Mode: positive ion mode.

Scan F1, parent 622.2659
231.073 2 C7H11N4O5+
249.086 2
250.084 1
266.116 1
350.149 2 C20H20N3O3+
351.150 4 C24H19N2O+
379.142 1
396.155 5 C21H22N3O5+
397.155 8 C25H21N2O3+
448.200 1
466.209 1 C24H28N5O5+ (C11H8O lost)
475.206 1
476.192 2 C25H26N5O5+ (C10H10O lost)
476.211 1
493.204 7
494.205 29
576.252 2
577.243 31 C34H33N4O5+ (CH3NO lost)
605.232 10
620.279 2
622.265 100 C35H36N5O6+ precursor
Interpretation: Best ion formula, uncertain: C35H36N5O6+. Estimated probability 0.57. RT = 617 s

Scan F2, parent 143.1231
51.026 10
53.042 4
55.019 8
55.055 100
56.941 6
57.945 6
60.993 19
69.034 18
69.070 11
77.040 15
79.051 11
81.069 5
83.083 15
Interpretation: No confident match or formula. RT = 610 s

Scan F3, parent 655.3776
70.067 4
86.097 4
101.070 4
157.134 16 C8H17N2O+
172.109 4
185.125 14
186.089 8
242.150 10 C11H20N3O3+
243.134 7
244.123 6
255.141 6 C6H19N6O5+
260.162 6
283.137 21
300.153 5 C8H22N5O7+
316.213 9
316.227 7
317.178 5
397.200 10 C19H29N2O7+
414.235 100 C18H32N5O6+
524.276 4
637.236 7
655.378 53 C29H51N8O9+ precursor
Interpretation: Likely formula C29H50N8O9 ([M+H]+, ion C29H51N8O9+). Estimated probability 0.79. RT = 601 s

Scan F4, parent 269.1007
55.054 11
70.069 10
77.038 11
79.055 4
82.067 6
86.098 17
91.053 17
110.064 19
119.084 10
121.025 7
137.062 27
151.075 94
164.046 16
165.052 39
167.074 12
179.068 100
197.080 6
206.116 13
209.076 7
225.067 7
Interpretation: Low-mass fragments fit 77.038 C6H5+, 55.054 C4H7+. RT = 616 s

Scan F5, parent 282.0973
65.041 31
72.083 17
93.032 15
97.032 4
118.088 6
119.014 3
120.080 6 C8H10N+ (C5H6O6 lost)
121.030 26 C7H5O2+ (C6H11NO4 lost)
146.029 9
149.021 6
162.064 4
165.018 100 C8H5O4+ (C5H11NO2 lost)
218.080 10 C12H12NO3+ (CH2O2 + H2O lost)
220.117 4
236.090 4
264.086 9 C13H14NO5+ (H2O lost)
Interpretation: Best ion formula, uncertain: C13H16NO6+. This spectrum alone may not be enough to confirm it. Estimated probability 0.64. RT = 601 s

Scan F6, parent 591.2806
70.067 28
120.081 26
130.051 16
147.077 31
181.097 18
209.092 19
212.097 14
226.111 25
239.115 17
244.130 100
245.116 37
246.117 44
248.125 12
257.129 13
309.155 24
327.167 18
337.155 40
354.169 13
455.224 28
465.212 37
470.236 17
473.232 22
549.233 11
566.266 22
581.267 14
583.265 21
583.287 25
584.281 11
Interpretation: Mass differences fit C3H6 to 549.233. Low-mass fragments fit 120.081 C8H10N+. RT = 607 s

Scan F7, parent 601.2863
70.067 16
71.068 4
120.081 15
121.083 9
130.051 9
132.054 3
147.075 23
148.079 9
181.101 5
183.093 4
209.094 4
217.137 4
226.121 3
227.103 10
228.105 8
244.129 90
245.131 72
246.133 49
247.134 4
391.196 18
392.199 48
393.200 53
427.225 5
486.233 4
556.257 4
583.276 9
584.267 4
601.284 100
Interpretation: Best ion formula, uncertain: C29H39N6O8+. What was isolated is the M+2 isotope of that ion. Estimated probability 0.55. RT = 616 s

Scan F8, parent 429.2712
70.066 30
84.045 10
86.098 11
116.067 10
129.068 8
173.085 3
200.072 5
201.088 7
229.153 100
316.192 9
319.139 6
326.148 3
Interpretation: Best ion formula, uncertain: C20H37N4O6+. This ion alone may not settle the call. RT = 602 s

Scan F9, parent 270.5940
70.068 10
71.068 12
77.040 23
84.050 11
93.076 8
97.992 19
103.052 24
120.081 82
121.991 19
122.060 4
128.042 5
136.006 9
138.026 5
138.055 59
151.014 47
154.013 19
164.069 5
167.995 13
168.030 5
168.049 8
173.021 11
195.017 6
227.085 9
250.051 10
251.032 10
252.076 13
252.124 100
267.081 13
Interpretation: Unassigned. RT = 622 s

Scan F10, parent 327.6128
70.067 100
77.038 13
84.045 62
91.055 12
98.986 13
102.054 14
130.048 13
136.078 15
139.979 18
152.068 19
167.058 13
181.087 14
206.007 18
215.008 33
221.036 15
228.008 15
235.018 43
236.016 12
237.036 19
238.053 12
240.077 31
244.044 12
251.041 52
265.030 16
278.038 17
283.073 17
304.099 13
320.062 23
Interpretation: Low-mass fragments fit 102.054 C4H8NO2+, 91.055 C7H7+, 84.045 C4H6NO+, 77.038 C6H5+. RT = 620 s

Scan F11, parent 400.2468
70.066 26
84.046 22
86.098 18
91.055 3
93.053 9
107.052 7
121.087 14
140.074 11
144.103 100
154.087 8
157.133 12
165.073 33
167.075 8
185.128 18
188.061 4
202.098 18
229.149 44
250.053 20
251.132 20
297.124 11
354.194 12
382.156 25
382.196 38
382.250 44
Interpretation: Low-mass fragments fit 144.103 C7H14NO2+, 70.066 C4H8N+. RT = 613 s

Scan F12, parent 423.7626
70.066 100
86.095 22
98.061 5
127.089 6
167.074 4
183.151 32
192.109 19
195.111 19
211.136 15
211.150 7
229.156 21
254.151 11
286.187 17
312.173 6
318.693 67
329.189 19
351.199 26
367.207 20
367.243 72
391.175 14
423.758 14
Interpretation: Low-mass fragments fit 98.061 C5H8NO+, 70.066 C4H8N+. RT = 612 s

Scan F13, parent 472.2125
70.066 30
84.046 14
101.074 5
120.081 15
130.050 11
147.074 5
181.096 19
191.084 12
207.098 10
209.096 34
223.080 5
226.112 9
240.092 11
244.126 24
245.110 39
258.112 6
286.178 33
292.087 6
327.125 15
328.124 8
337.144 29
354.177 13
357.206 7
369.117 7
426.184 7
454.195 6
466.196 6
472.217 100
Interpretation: Low-mass fragments fit 130.050 C5H8NO3+, 120.081 C8H10N+, 70.066 C4H8N+. RT = 601 s

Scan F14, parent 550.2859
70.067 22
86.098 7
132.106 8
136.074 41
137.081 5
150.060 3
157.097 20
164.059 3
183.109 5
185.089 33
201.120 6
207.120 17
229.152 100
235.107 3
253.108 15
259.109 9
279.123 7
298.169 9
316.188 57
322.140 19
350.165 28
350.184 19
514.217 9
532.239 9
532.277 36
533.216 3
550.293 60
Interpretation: Mass differences fit H2O to 532.277. RT = 609 s

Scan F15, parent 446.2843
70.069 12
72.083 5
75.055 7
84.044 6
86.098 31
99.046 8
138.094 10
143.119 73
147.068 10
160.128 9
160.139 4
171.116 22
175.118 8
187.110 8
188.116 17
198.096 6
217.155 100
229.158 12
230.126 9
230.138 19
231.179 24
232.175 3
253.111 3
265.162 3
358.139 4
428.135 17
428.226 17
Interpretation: Low-mass fragments fit 143.119 C7H15N2O+, 84.044 C4H6NO+, 75.055 C2H7N2O+. RT = 612 s

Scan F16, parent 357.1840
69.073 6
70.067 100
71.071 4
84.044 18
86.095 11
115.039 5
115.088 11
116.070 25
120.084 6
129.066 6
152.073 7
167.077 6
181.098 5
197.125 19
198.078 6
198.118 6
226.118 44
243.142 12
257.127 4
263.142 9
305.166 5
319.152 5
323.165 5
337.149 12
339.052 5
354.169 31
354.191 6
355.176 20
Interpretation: Low-mass fragments fit 116.070 C5H10NO2+, 115.088 C5H11N2O+, 115.039 C5H7O3+, 84.044 C4H6NO+. RT = 600 s

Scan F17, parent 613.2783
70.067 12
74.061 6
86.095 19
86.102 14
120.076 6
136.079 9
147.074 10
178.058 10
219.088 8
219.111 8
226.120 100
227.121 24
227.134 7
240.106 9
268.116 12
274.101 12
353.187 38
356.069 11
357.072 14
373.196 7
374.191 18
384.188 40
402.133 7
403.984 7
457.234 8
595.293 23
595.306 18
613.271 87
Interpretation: Low-mass fragments fit 74.061 C3H8NO+. RT = 616 s

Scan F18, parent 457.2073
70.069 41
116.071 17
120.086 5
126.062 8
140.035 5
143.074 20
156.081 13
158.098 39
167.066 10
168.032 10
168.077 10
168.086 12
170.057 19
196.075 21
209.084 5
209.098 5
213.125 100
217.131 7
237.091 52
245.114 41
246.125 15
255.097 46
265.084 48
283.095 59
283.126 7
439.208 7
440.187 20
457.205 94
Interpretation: Low-mass fragments fit 158.098 C11H12N+, 156.081 C11H10N+, 140.035 C6H6NO3+, 116.071 C5H10NO2+. Ranked ion formulas (unconfirmed): C23H29N4O6+ (score 0.10, explains 87%). RT = 604 s

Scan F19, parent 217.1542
55.054 4
55.939 4
69.072 31
70.069 6
77.044 3
83.050 7 C5H7O+ (C5H14N2O2 lost)
86.098 100 C5H12N+ (C5H9NO3 lost)
105.068 7
111.047 9
143.114 26
143.125 5
155.068 9
160.132 7 C8H18NO2+ (C2H3NO lost)
181.052 7
Interpretation: Best ion formula, uncertain: C10H21N2O3+. This spectrum alone may not be enough to confirm it. Estimated probability 0.58. RT = 611 s

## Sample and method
Source given for the study: vinegar
Acquired on: Agilent 5977B,  TripleTOF5600
Material: commercial vinegar
Study: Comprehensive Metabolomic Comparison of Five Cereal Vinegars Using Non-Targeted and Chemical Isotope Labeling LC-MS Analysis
